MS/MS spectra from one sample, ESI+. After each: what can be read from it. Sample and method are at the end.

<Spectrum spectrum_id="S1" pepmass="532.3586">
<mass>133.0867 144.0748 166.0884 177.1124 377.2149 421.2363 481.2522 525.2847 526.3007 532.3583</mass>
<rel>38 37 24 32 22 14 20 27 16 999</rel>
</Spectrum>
Formula candidates: C26H50N3O8+ 0.09. RT 11.3 min.

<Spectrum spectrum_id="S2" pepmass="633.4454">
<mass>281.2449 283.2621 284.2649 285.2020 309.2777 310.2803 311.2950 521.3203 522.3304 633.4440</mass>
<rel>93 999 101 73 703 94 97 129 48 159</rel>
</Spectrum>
Formula candidates: C34H66O8P+ 0.10. RT 12.2 min.

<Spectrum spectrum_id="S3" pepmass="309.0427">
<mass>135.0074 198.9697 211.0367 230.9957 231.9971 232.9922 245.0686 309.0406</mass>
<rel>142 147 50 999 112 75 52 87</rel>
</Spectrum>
Tentatively Sulisobenzone, COc1cc(O)c(C(=O)c2ccccc2)cc1S(=O)(=O)O (C14H12O6S, [M+H]+). Class: Benzene and substituted derivatives. RT 4.8 min.
Annotated peaks: 309.0406 C14H13O6S+ (precursor); 230.9957 C8H7O6S+ loss of C6H6; 211.0367 C13H7O3+ loss of CH6O3S
Possible structures for C14H12O6S [M+H]+ (probability): 57% Sulisobenzone, COc1cc(O)c(C(=O)c2ccccc2)cc1S(=O)(=O)O; 3% 4-benzoyl-3-hydroxy-2-methoxybenzenesulfonic acid, COc1c(S(=O)(=O)O)ccc(C(=O)c2ccccc2)c1O; 40% other

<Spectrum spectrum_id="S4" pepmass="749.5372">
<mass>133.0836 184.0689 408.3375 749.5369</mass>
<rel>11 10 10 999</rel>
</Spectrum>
The ion is C38H78NaO12+. Another ion of the same compound would help confirm this. RT 10.6 min.

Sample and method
Organism listed for the study: Homo sapiens
MS platform: maXis
Material: child mattress dust
Health: no asthma
Project: Mattress Dust
